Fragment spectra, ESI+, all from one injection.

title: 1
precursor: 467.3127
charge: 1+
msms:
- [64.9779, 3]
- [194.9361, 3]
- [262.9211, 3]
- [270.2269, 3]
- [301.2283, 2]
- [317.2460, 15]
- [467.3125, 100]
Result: Ion formula probably C23H48O7P+. This scan alone may not settle the call. Observed at 415 s.

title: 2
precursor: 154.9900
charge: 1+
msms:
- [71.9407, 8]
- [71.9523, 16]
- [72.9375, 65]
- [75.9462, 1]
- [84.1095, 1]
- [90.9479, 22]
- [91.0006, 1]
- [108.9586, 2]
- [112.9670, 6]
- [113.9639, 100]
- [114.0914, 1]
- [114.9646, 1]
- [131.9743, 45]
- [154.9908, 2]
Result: Reads as inorganic or metal-containing ion. Observed at 414 s.

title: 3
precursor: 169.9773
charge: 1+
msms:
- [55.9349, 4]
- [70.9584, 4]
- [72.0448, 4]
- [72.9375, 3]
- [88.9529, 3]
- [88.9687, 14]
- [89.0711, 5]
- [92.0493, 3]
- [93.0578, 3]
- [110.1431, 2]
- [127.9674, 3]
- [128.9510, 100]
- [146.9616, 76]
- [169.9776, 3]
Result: Reads as inorganic or metal-containing ion. Observed at 416 s.

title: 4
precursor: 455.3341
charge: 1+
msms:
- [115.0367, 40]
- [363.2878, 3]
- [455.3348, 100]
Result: C24H48NaO6+; most likely C24H48O6 as [M+Na]+. No structure assigned. Observed at 420 s.
Fragment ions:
- 115.0367 C3H8NaO3+
- 455.3348 precursor

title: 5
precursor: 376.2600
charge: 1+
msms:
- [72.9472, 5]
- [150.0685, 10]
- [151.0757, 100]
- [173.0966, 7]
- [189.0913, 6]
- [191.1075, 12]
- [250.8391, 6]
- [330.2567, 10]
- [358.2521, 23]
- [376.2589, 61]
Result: Ion formula probably C21H34N3O3+. This scan alone may not settle the call. Observed at 409 s.
Fragment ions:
- 150.0685 C9H10O2+•
- 151.0757 C9H11O2+
- 173.0966 C12H13O+
- 189.0913 C12H13O2+
- 191.1075 C12H15O2+
- 376.2589 precursor

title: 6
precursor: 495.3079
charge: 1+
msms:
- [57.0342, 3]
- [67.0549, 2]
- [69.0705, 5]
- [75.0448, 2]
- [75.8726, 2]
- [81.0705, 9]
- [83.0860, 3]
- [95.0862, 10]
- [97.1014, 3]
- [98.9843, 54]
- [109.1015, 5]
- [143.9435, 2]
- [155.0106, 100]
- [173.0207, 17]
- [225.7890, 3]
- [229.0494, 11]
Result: C24H48O8P+; most likely C24H47O8P as [M+H]+. No structure assigned. Class: Glycerophospholipids. Observed at 415 s.
Fragment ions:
- 69.0705 C5H9+
- 81.0705 C6H9+
- 95.0862 C7H11+
- 98.9843 H4O4P+
- 109.1015 C8H13+
- 155.0106 C3H8O5P+
- 173.0207 C3H10O6P+

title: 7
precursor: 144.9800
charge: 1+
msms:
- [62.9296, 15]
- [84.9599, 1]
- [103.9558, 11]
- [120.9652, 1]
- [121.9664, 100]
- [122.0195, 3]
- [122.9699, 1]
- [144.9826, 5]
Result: Reads as inorganic or metal-containing ion. Observed at 416 s.

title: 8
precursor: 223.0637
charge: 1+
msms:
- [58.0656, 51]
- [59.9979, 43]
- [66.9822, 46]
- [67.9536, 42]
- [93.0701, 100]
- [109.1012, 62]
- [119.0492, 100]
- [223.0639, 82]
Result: Reads as inorganic or metal-containing ion. This scan alone may not settle the call. Observed at 408 s.

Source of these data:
Species: Rattus norvegicus
MS platform: Q Exactive
Preparation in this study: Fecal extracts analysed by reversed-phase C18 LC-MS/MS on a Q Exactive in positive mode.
Treatment: control diet
Material: feces
Study: ONR Primary - Rat - fecal
